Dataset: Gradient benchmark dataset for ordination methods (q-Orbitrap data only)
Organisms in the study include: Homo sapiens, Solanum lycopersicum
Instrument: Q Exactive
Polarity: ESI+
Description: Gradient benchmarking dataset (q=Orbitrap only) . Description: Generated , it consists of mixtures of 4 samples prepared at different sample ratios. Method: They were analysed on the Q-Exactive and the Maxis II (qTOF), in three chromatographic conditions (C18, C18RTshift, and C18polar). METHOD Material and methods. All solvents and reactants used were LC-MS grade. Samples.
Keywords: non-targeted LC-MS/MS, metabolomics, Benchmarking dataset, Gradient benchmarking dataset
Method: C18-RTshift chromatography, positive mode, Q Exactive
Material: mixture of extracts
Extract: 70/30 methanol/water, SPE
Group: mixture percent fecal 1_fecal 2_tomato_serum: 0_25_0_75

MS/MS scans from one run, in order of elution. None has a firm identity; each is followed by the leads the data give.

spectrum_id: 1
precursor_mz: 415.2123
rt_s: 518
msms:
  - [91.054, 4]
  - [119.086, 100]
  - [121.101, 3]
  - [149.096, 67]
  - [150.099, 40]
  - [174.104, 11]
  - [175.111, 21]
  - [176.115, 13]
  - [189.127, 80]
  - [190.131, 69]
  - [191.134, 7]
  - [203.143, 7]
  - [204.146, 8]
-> By mass alone: 149.096 C10H13O+, 119.086 C9H11+.

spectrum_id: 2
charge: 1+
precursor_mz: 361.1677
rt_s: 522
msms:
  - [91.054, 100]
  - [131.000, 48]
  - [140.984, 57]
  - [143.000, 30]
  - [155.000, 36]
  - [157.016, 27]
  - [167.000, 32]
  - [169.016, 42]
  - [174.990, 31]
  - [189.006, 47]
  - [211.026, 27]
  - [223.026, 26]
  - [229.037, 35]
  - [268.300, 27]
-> Reads as nickel adduct ion (NiC17H34NOCl+).

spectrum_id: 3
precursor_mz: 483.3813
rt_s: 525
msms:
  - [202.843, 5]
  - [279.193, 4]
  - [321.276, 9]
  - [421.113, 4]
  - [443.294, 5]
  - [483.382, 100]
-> Ion formula probably C30H52NaO3+.

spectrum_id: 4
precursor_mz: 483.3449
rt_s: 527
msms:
  - [82.034, 28]
  - [318.843, 33]
  - [321.276, 100, "C19H38NaO2+"]
  - [420.703, 32]
-> Ion formula probably C29H48NaO4+.
Possible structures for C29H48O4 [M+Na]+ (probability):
Lexacalcitol, C=C1C(=CC=C2CCCC3(C)C2CCC3C(C)OCCCC(O)(CC)CC)CC(O)CC1O 31%
not listed 69%

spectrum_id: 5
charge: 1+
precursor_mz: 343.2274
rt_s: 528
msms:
  - [81.070, 73, "C6H9+"]
  - [91.054, 11, "C7H7+"]
  - [93.070, 18, "C7H9+"]
  - [95.086, 100, "C7H11+"]
  - [109.101, 49, "C8H13+"]
  - [121.101, 13, "C9H13+"]
  - [123.117, 21, "C9H15+"]
  - [133.065, 21, "C9H9O+"]
  - [147.080, 15, "C10H11O+"]
  - [151.039, 97, "C8H7O3+"]
  - [175.075, 11, "C11H11O2+"]
  - [191.070, 26, "C11H11O3+"]
  - [325.216, 35, "C22H29O2+"]
  - [343.229, 37, "precursor"]
-> [M+H]+ of C22H30O3; a weak lead is C=CCC=CCC=CCCCCCCCc1cccc(O)c1C(=O)O or something close to it.
Possible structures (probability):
C=CCC=CCC=CCCCCCCCc1cccc(O)c1C(=O)O as [M+H]+ 55%
CCCC(O)C=CC=CCCCCCCCc1cccc(O)c1C(=O)O as [M+H-H2O]+ 4%
not listed 41%

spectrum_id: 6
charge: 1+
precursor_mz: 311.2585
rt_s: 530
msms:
  - [71.086, 31, "C5H11+"]
  - [81.070, 28, "C6H9+"]
  - [93.070, 13, "C7H9+"]
  - [95.086, 27, "C7H11+"]
  - [99.081, 17, "C6H11O+"]
  - [107.086, 12, "C8H11+"]
  - [109.101, 13, "C8H13+"]
  - [135.117, 16, "C10H15+"]
  - [147.117, 14, "C11H15+"]
  - [153.128, 18, "C10H17O+"]
  - [243.211, 13, "C18H27+"]
  - [261.221, 12, "C18H29O+"]
  - [270.279, 100]
  - [279.232, 34, "C18H31O2+"]
-> Ion formula C19H35O3+; adduct and structure open.

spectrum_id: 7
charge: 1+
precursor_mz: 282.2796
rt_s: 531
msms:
  - [71.086, 18, "C5H11+"]
  - [81.070, 30, "C6H9+"]
  - [83.086, 54, "C6H11+"]
  - [93.070, 17, "C7H9+"]
  - [95.086, 34, "C7H11+"]
  - [97.101, 50, "C7H13+"]
  - [107.086, 16, "C8H11+"]
  - [109.101, 21, "C8H13+"]
  - [111.117, 18, "C8H15+"]
  - [121.101, 22, "C9H13+"]
  - [135.117, 23, "C10H15+"]
  - [247.242, 33, "C18H31+"]
  - [265.253, 29, "C18H33O+"]
  - [282.279, 100, "precursor"]
-> Tentatively the lipid FA 18:1 amide (C18H35NO, [M+H]+).

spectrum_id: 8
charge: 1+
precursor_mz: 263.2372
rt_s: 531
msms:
  - [81.070, 78, "C6H9+"]
  - [93.070, 23, "C7H9+"]
  - [95.086, 73, "C7H11+"]
  - [107.086, 17, "C8H11+"]
  - [109.101, 43, "C8H13+"]
  - [119.086, 18, "C9H11+"]
  - [121.101, 23, "C9H13+"]
  - [123.117, 20, "C9H15+"]
  - [133.101, 21, "C10H13+"]
  - [135.117, 17, "C10H15+"]
  - [147.117, 18, "C11H15+"]
  - [161.132, 16, "C12H17+"]
  - [245.226, 59, "C18H29+"]
  - [263.237, 100, "precursor"]
-> Tentatively the lipid FA 18:2 (C18H32O2, [M+H-H2O]+).

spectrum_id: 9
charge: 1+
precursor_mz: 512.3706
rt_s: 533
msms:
  - [81.070, 3]
  - [88.076, 8, "C4H10NO+"]
  - [102.091, 5, "C5H12NO+"]
  - [142.026, 39, "C7H5NNaO+"]
  - [185.868, 3]
  - [256.263, 27, "C16H34NO+"]
  - [283.263, 38, "C18H35O2+"]
  - [424.355, 100, "C27H47NNaO+"]
  - [468.380, 17, "C29H51NNaO2+"]
  - [512.376, 26, "precursor"]
-> Ion formula probably C30H51NNaO4+. Another ion of the same compound would help confirm this.

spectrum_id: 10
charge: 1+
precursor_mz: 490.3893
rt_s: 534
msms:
  - [81.070, 4, "C6H9+"]
  - [107.085, 5, "C8H11+"]
  - [134.060, 12, "C8H8NO+"]
  - [136.076, 4, "C8H10NO+"]
  - [146.060, 8, "C9H8NO+"]
  - [152.070, 5, "C8H10NO2+"]
  - [158.060, 11, "C10H8NO+"]
  - [178.087, 4, "C10H12NO2+"]
  - [206.081, 12, "C11H12NO3+"]
  - [213.164, 5, "C16H21+"]
  - [400.359, 5, "C27H46NO+"]
  - [428.354, 5, "C28H46NO2+"]
  - [454.311, 4]
  - [490.391, 100, "precursor"]
-> Ion formula C30H52NO4+; adduct and structure open. This scan alone may not settle the call.

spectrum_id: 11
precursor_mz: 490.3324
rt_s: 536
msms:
  - [93.070, 12, "C7H9+"]
  - [95.085, 19, "C7H11+"]
  - [107.085, 13, "C8H11+"]
  - [121.101, 14, "C9H13+"]
  - [134.060, 32, "C8H8NO+"]
  - [135.116, 14, "C10H15+"]
  - [146.060, 30, "C9H8NO+"]
  - [147.116, 12, "C11H15+"]
  - [158.060, 42, "C10H8NO+"]
  - [172.076, 12, "C11H10NO+"]
  - [206.081, 14, "C11H12NO3+"]
  - [213.164, 17, "C16H21+"]
  - [472.324, 15]
  - [490.330, 100, "precursor"]
-> Ion formula probably C32H44NO3+.

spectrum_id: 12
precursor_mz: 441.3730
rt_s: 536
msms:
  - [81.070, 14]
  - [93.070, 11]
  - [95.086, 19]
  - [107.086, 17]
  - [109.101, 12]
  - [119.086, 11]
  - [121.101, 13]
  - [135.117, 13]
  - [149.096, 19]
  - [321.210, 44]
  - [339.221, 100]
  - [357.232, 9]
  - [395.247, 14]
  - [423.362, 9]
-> C30H49O2+; most likely C30H48O2 as [M+H]+. No structure assigned. Much of the strong signal is not assigned to this ion.

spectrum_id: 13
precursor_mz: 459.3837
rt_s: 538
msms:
  - [81.070, 16, "C6H9+"]
  - [93.070, 9, "C7H9+"]
  - [95.086, 17, "C7H11+"]
  - [107.086, 13, "C8H11+"]
  - [109.101, 16, "C8H13+"]
  - [119.086, 9, "C9H11+"]
  - [121.101, 11, "C9H13+"]
  - [135.117, 10, "C10H15+"]
  - [149.096, 15, "C10H13O+"]
  - [165.091, 100, "C10H13O2+"]
  - [203.106, 9, "C13H15O2+"]
  - [205.122, 17, "C13H17O2+"]
  - [413.339, 16]
  - [441.333, 11]
-> C30H51O3+; most likely C30H50O3 as [M+H]+. No structure assigned. Class: Prenol lipids.

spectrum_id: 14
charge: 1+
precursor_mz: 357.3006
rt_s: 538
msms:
  - [81.070, 66, "C6H9+"]
  - [83.085, 47, "C6H11+"]
  - [93.070, 42, "C7H9+"]
  - [95.086, 90, "C7H11+"]
  - [97.101, 33, "C7H13+"]
  - [107.086, 58, "C8H11+"]
  - [109.101, 54, "C8H13+"]
  - [115.964, 45]
  - [121.101, 100, "C9H13+"]
  - [133.101, 37, "C10H13+"]
  - [135.117, 68, "C10H15+"]
  - [149.133, 38, "C11H17+"]
  - [163.148, 34, "C12H19+"]
  - [247.241, 53, "C18H31+"]
-> C21H41O4+; most likely C21H40O4 as [M+H]+. No structure assigned.

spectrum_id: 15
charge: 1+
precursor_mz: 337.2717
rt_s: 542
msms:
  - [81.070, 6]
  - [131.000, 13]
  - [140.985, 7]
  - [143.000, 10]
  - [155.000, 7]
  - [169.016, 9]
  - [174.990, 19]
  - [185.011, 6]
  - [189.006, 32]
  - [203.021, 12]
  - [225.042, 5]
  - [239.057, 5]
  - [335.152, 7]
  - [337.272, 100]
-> By mass alone: 81.070 C6H9+.

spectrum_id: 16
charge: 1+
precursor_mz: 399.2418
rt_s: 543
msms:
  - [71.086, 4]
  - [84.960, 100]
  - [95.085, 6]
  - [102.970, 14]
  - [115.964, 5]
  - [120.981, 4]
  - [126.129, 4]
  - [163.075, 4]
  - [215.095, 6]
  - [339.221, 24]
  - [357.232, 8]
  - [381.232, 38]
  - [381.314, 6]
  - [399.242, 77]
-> Losses from the precursor: H2O to 381.232, C2H4O2 to 339.221. By mass alone: 95.085 C7H11+.

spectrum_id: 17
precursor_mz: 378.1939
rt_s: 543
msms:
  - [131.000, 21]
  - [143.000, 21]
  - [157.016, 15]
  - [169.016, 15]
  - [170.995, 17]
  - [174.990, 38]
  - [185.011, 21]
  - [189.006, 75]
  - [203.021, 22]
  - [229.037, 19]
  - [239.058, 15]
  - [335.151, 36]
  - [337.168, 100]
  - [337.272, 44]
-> Reads as metal adduct ion.

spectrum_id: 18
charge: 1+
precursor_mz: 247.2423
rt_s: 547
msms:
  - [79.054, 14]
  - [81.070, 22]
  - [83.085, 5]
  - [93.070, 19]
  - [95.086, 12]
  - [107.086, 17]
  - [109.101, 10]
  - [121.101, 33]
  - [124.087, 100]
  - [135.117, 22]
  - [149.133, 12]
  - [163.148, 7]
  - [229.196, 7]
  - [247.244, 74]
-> By mass alone: 149.133 C11H17+, 135.117 C10H15+, 121.101 C9H13+, 109.101 C8H13+, 107.086 C8H11+, 95.086 C7H11+, 93.070 C7H9+, 83.085 C6H11+, 81.070 C6H9+, 79.054 C6H7+.

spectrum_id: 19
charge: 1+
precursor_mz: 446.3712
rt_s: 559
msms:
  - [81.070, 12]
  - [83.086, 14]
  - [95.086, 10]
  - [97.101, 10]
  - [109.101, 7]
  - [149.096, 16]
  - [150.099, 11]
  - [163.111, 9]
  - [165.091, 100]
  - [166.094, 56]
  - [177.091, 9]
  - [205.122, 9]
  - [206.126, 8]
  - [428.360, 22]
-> Ion formula C29H49O3+; adduct and structure open. Class: Prenol lipids. What was isolated is the M+1 isotope of that ion.

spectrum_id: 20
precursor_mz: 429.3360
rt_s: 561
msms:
  - [70.074, 11]
  - [81.070, 9, "C6H9+"]
  - [83.086, 15, "C6H11+"]
  - [95.086, 9, "C7H11+"]
  - [97.101, 7, "C7H13+"]
  - [137.096, 7, "C9H13O+"]
  - [149.096, 12, "C10H13O+"]
  - [150.099, 8]
  - [165.091, 100, "C10H13O2+"]
  - [166.094, 88]
  - [167.097, 24]
  - [177.091, 7, "C11H13O2+"]
  - [205.124, 8]
  - [206.126, 10]
-> Ion formula probably C28H45O3+. This scan alone may not settle the call.

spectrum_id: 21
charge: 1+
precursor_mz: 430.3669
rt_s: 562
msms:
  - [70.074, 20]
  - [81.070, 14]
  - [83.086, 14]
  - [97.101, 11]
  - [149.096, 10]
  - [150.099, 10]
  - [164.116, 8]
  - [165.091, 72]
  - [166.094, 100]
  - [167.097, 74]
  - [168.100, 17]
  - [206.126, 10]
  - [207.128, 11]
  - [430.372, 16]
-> By mass alone: 149.096 C10H13O+, 97.101 C7H13+, 83.086 C6H11+, 81.070 C6H9+.

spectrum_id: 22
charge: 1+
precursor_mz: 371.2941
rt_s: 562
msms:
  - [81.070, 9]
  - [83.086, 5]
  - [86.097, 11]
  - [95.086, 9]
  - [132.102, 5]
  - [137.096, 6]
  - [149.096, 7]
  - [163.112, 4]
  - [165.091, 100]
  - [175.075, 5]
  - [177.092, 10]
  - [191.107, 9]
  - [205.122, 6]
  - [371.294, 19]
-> By mass alone: 149.096 C10H13O+, 137.096 C9H13O+, 132.102 C6H14NO2+, 95.086 C7H11+, 86.097 C5H12N+, 83.086 C6H11+, 81.070 C6H9+.

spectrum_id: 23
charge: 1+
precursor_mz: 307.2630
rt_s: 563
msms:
  - [79.054, 10, "C6H7+"]
  - [81.070, 76, "C6H9+"]
  - [83.086, 10, "C6H11+"]
  - [90.977, 8]
  - [93.070, 10, "C7H9+"]
  - [95.086, 100, "C7H11+"]
  - [107.086, 10, "C8H11+"]
  - [109.101, 45, "C8H13+"]
  - [123.117, 14, "C9H15+"]
  - [137.132, 7, "C10H17+"]
  - [173.133, 7]
  - [220.906, 22]
  - [243.923, 7]
  - [307.263, 41, "precursor"]
-> C20H35O2+; most likely C20H34O2 as [M+H]+. No structure assigned. Class: Fatty Acyls.

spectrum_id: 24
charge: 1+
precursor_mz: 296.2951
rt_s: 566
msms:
  - [71.086, 9, "C5H11+"]
  - [81.070, 7, "C6H9+"]
  - [83.086, 15, "C6H11+"]
  - [85.101, 9, "C6H13+"]
  - [95.085, 7, "C7H11+"]
  - [97.101, 11, "C7H13+"]
  - [100.076, 10, "C5H10NO+"]
  - [114.092, 9, "C6H12NO+"]
  - [121.101, 6, "C9H13+"]
  - [128.107, 8, "C7H14NO+"]
  - [142.122, 8, "C8H16NO+"]
  - [201.252, 5]
  - [247.242, 5, "C18H31+"]
  - [296.295, 100, "precursor"]
-> Ion formula C19H38NO+; adduct and structure open.

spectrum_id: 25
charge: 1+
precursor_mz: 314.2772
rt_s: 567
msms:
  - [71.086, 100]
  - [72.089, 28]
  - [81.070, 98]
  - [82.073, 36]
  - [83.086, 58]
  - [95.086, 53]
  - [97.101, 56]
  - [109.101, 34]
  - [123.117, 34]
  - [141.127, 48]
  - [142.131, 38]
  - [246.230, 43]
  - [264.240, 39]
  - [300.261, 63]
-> C19H37O3+; most likely C19H36O3 as [M+H]+. No structure assigned. What was isolated is the M+1 isotope of that ion.

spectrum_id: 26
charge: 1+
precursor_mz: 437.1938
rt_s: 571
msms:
  - [81.070, 3, "C6H9+"]
  - [95.085, 3, "C7H11+"]
  - [113.000, 14]
  - [116.984, 3]
  - [147.115, 2]
  - [169.026, 15, "C9H6NaO2+"]
  - [270.116, 3]
  - [304.890, 3]
  - [331.179, 5]
  - [332.179, 3]
  - [387.252, 3]
  - [393.868, 3]
  - [420.299, 3]
  - [437.194, 100, "precursor"]
-> C24H30NaO6+; most likely C24H30O6 as [M+Na]+. No structure assigned.
Possible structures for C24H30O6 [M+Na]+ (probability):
Eplerenone, COC(=O)C1CC2=CC(=O)CCC2(C)C23OC2CC2(C)C(CCC24CCC(=O)O4)C13 34%
not listed 66%

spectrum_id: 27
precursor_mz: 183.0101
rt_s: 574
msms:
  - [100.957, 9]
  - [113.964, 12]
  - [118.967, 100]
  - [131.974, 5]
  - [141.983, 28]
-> Reads as inorganic or metal-containing ion.

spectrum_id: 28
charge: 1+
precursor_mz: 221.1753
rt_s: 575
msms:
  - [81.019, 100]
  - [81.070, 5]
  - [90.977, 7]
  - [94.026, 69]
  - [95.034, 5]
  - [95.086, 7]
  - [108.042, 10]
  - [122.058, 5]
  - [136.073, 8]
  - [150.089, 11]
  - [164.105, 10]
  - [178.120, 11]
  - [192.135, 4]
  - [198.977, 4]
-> Candidate ion formulas, none certain: C11H25O4+, score 0.78. The first would be C11H24O4 as [M+H]+. Assuming C11H25O4+: fragments: 95.086 C7H11+, 95.034 C2H7O4+, 81.070 C6H9+, 81.019 CH5O4+.

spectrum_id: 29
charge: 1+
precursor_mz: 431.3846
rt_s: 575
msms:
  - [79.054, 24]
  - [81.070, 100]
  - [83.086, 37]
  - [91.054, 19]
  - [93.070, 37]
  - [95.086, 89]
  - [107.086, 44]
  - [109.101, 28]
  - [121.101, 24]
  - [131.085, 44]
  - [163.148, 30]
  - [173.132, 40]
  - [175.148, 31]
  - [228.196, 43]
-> Candidate ion formulas, none certain: C24H51N2O4+, score 0.66. Assuming C24H51N2O4+: main product ions: 228.196 C13H26NO2+, 175.148 C13H19+, 173.132 C13H17+, 163.148 C12H19+, 131.085 C10H11+, 121.101 C9H13+, 109.101 C8H13+, 107.086 C8H11+, 95.086 C7H11+, 93.070 C7H9+, 91.054 C7H7+, 83.086 C6H11+, 81.070 C6H9+, 79.054 C6H7+.
